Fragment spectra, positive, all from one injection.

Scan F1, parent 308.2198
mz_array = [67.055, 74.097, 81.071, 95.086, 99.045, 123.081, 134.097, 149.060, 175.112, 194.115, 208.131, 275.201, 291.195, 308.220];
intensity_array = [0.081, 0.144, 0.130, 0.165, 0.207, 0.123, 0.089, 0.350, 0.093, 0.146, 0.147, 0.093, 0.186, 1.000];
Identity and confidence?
Tentative composition C16H31NNaO3+. A better scan would help confirm this. Retention 244 s.
Chance of each structure for C16H31NO3 [M+Na]+: Gly-C14:0, CCCCCCCCCCCCCC(=O)NCC(=O)O (0.13) | other (0.87)
Peak assignments: 308.220: C16H31NNaO3+ precursor | 208.131: C10H19NNaO2+ | 194.115: C9H17NNaO2+ | 134.097: C9H12N+ | 123.081: C8H11O+ | 99.045: C5H7O2+ | 95.086: C7H11+ | 81.071: C6H9+ | 74.097: C4H12N+ | 67.055: C5H7+

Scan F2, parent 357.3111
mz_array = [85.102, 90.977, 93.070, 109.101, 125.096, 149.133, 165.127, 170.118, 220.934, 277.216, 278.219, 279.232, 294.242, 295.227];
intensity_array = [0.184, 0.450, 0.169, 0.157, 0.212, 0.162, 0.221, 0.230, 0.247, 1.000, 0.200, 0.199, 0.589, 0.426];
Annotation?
Tentative composition C20H41N2O3+. This ion alone may not settle the call. Retention 262 s.

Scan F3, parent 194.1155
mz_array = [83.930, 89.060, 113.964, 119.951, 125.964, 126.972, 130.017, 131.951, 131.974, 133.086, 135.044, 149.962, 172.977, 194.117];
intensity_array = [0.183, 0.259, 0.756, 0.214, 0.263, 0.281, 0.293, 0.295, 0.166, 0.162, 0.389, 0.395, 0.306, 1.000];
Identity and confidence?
Reads as inorganic or metal-containing ion. A better scan would help confirm this. Retention 260 s.

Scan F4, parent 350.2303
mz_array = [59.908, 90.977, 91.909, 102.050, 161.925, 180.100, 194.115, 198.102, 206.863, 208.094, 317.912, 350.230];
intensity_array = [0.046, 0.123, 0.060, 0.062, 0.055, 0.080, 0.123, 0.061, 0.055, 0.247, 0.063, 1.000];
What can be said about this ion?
Tentative composition C18H33NNaO4+. Retention 262 s.

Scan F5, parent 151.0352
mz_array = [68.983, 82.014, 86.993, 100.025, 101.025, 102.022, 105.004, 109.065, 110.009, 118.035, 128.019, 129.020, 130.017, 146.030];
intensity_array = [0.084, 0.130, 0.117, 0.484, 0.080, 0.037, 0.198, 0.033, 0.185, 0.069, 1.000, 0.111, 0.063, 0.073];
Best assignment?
Probably not a sample metabolite as such: magnesium adduct ion, MgC5H7N2O2+. Retention 247 s.

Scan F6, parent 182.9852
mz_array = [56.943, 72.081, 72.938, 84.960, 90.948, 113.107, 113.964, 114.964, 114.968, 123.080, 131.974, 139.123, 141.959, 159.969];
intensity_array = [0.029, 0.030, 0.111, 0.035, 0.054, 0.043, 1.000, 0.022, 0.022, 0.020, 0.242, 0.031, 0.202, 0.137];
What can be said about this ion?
Reads as inorganic or metal-containing ion. Retention 242 s.

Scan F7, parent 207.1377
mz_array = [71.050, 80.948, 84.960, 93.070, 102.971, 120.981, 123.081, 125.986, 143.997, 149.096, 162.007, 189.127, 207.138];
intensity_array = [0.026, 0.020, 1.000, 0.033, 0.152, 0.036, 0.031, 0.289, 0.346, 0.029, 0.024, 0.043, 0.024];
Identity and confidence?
Tentative composition C13H19O2+. A better scan would help confirm this. Some main peaks are unassigned, so the spectrum may be mixed. Retention 250 s.

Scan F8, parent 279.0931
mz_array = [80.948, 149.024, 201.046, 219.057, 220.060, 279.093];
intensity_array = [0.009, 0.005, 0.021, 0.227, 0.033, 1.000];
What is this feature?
Tentative composition C18H16OP+. Retention 251 s.

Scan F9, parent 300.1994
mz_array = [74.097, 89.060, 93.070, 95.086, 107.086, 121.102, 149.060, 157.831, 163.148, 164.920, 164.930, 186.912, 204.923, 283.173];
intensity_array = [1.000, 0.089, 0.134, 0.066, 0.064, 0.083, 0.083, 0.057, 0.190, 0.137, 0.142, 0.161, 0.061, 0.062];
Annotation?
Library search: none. Tentative formulas, best first: C16H30NO2S+ (57% of fragment height). The first would be C16H29NO2S as [M+H]+. Under C16H30NO2S+: assigned ions: 283.173 C16H27O2S+, 163.148 C12H19+, 149.060 C9H9O2+, 121.102 C9H13+, 107.086 C8H11+, 95.086 C7H11+, 93.070 C7H9+, 74.097 C4H12N+. Retention 250 s.

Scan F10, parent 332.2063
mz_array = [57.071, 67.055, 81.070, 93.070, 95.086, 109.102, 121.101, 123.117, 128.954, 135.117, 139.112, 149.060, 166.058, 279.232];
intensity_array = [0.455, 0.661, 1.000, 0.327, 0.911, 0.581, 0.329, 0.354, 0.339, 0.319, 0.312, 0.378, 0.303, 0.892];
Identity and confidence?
Tentative composition C16H30NO6+. The call may need more than this one scan. Retention 260 s.
Peak assignments: 149.060: C9H9O2+ | 139.112: C9H15O+ | 135.117: C10H15+ | 123.117: C9H15+ | 121.101: C9H13+ | 109.102: C8H13+ | 95.086: C7H11+ | 93.070: C7H9+ | 81.070: C6H9+ | 67.055: C5H7+ | 57.071: C4H9+

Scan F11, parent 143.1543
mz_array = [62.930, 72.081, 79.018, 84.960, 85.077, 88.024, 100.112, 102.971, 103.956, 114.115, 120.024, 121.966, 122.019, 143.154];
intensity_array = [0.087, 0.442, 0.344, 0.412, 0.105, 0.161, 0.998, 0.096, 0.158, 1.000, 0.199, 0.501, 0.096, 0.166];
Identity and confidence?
Likely formula C8H18N2 ([M+H]+, ion C8H19N2+). Retention 242 s.
Peak assignments: 143.154: C8H19N2+ precursor | 100.112: C6H14N+ | 85.077: C4H9N2+ | 72.081: C4H10N+

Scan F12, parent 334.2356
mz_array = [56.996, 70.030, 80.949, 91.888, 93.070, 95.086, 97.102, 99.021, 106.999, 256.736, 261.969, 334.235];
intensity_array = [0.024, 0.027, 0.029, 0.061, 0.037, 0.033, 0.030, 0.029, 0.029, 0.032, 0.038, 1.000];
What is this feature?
Tentative composition C18H33NNaO3+. A better scan would help confirm this. Retention 252 s.

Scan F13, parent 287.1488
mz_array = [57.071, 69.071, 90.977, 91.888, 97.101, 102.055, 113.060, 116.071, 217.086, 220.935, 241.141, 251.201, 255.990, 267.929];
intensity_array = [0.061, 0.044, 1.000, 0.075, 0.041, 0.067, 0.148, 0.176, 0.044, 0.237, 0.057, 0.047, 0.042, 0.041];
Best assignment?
Tentative composition C14H23O6+. A better scan would help confirm this. Some main peaks are unassigned, so the spectrum may be mixed. Retention 261 s.

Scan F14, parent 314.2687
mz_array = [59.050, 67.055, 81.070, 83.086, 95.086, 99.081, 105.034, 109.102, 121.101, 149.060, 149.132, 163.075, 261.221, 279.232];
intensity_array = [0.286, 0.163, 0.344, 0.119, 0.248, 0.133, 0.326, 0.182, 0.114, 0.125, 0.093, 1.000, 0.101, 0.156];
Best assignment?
Ion formula C18H36NO3+; adduct and structure open. Retention 254 s.
Peak assignments: 279.232: C18H31O2+ | 261.221: C18H29O+ | 149.132: C11H17+ | 121.101: C9H13+ | 109.102: C8H13+ | 105.034: C7H5O+ | 99.081: C6H11O+ | 95.086: C7H11+ | 83.086: C6H11+ | 81.070: C6H9+ | 67.055: C5H7+ | 59.050: C3H7O+

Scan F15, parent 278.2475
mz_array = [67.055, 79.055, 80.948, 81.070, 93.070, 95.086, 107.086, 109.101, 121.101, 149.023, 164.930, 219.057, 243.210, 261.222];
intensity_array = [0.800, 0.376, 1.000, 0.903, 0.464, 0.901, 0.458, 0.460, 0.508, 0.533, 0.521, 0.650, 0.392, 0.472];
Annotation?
Tentative composition C18H32NO+. Retention 249 s.
Peak assignments: 261.222: C18H29O+ | 243.210: C18H27+ | 121.101: C9H13+ | 109.101: C8H13+ | 107.086: C8H11+ | 95.086: C7H11+ | 93.070: C7H9+ | 81.070: C6H9+ | 79.055: C6H7+ | 67.055: C5H7+

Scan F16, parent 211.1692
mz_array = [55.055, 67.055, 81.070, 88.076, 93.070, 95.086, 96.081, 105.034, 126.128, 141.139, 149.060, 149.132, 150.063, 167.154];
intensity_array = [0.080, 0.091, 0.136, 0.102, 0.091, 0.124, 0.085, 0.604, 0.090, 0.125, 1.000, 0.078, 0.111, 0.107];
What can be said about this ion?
Likely formula C13H22O2 ([M+H]+, ion C13H23O2+). Some main peaks are unassigned, so the spectrum may be mixed. Retention 251 s.

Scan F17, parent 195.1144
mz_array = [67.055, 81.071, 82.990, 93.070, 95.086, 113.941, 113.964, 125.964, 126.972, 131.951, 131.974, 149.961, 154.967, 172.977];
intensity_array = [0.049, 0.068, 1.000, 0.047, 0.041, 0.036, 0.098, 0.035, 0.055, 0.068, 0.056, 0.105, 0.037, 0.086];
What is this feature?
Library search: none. Tentative formulas, best first: C8H20O3P+ (36% of fragment height). Fragments with one fitting formula: 81.071 C6H9+. Retention 253 s.

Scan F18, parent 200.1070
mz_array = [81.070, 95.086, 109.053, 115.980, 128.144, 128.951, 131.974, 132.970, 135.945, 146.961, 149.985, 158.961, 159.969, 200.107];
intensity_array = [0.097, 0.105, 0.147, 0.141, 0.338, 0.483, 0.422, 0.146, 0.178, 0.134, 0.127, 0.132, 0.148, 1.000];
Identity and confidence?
Tentative composition C13H14NO+. The call may need more than this one scan. Some main peaks are unassigned, so the spectrum may be mixed. Retention 262 s.

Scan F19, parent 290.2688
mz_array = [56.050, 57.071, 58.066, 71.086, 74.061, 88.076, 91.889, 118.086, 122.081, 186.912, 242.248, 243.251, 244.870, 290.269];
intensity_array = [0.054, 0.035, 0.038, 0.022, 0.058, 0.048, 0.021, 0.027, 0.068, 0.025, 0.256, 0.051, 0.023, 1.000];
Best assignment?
Likely formula C16H35NO3 ([M+H]+, ion C16H36NO3+). Likely class: Organonitrogen compounds. Retention 259 s.
Chance of each structure for C16H35NO3 [M+H]+: N,N-bis(2-hydroxyethyl)dodecan-1-amine oxide, CCCCCCCCCCCC[N+]([O-])(CCO)CCO (0.49) | other (0.51)
Peak assignments: 290.269: C16H36NO3+ precursor | 242.248: C15H32NO+ | 122.081: C4H12NO3+ | 118.086: C5H12NO2+ | 88.076: C4H10NO+ | 74.061: C3H8NO+ | 71.086: C5H11+ | 58.066: C3H8N+ | 57.071: C4H9+ | 56.050: C3H6N+

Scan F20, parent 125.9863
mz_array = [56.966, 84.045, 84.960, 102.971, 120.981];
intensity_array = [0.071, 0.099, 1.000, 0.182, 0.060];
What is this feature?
Probably not a sample metabolite as such: calcium adduct ion, CaC3H4NO2+. Retention 250 s.

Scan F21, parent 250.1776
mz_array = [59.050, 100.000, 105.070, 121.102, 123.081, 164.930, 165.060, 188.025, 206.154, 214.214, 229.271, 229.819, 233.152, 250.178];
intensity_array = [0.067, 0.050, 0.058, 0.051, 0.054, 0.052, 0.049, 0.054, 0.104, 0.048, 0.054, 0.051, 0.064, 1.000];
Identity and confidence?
Ion formula C13H25NNaO2+; adduct and structure open. This ion alone may not settle the call. Retention 253 s.

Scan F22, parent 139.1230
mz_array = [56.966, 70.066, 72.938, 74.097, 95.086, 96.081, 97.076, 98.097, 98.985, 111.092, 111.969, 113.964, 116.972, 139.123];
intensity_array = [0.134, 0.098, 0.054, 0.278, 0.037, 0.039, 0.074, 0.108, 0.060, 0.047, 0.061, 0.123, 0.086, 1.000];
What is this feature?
Tentative composition C8H15N2+. The call may need more than this one scan. Retention 236 s.
Peak assignments: 139.123: C8H15N2+ precursor | 111.092: C6H11N2+ | 98.097: C6H12N+ | 97.076: C5H9N2+ | 96.081: C6H10N+ | 95.086: C7H11+ | 74.097: C4H12N+ | 70.066: C4H8N+

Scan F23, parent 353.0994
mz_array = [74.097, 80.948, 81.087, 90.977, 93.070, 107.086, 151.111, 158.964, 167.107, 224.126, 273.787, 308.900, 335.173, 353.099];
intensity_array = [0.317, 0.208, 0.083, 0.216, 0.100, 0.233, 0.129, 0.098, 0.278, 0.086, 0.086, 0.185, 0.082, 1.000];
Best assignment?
Tentative composition C18H18NaO6+. This ion alone may not settle the call. Retention 261 s.

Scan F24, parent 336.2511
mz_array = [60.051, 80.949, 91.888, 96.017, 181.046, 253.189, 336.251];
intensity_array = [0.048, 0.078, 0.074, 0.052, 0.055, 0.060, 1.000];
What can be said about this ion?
Ion formula C18H35NNaO3+; adduct and structure open. This ion alone may not settle the call. Retention 243 s.

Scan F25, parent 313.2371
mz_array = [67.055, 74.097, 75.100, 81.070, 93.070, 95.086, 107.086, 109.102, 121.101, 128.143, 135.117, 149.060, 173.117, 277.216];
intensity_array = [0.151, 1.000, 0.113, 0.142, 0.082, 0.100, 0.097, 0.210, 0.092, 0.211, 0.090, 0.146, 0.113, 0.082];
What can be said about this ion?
Likely formula C18H32O4 ([M+H]+, ion C18H33O4+). Some main peaks are unassigned, so the spectrum may be mixed. Retention 233 s.

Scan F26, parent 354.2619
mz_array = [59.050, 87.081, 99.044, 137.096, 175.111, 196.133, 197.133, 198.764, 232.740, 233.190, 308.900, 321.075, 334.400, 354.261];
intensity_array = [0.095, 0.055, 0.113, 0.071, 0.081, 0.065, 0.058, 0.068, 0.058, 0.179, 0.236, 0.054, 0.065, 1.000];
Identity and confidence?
Ion formula C18H37NNaO4+; adduct and structure open. This ion alone may not settle the call. Retention 236 s.

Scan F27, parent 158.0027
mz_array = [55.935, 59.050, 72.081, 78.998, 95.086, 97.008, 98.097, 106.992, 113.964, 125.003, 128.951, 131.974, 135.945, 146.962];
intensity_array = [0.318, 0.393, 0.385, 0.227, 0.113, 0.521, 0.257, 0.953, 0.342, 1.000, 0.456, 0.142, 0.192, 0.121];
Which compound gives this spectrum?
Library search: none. No confident formula. Retention 233 s.

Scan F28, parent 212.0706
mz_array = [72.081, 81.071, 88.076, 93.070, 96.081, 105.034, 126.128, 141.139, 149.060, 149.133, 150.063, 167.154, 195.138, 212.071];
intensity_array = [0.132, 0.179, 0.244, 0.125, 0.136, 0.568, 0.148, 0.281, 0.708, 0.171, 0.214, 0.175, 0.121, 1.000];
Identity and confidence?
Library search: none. No confident formula. Fragments with one fitting formula: 93.070 C7H9+, 88.076 C4H10NO+, 81.071 C6H9+. Retention 256 s.

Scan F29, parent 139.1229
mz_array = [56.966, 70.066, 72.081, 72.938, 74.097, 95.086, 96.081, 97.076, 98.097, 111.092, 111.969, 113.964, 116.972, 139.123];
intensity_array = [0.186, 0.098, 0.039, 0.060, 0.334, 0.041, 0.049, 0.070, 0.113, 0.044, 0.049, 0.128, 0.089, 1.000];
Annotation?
Tentative composition C8H15N2+. The call may need more than this one scan. Retention 258 s.
Peak assignments: 139.123: C8H15N2+ precursor | 111.092: C6H11N2+ | 98.097: C6H12N+ | 97.076: C5H9N2+ | 96.081: C6H10N+ | 95.086: C7H11+ | 74.097: C4H12N+ | 72.081: C4H10N+ | 70.066: C4H8N+

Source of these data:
Organism or sample type: Homo sapiens
Mass spectrometer: Q Exactive
Study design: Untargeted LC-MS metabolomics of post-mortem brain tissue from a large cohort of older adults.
This injection: material: brain tissue
Title: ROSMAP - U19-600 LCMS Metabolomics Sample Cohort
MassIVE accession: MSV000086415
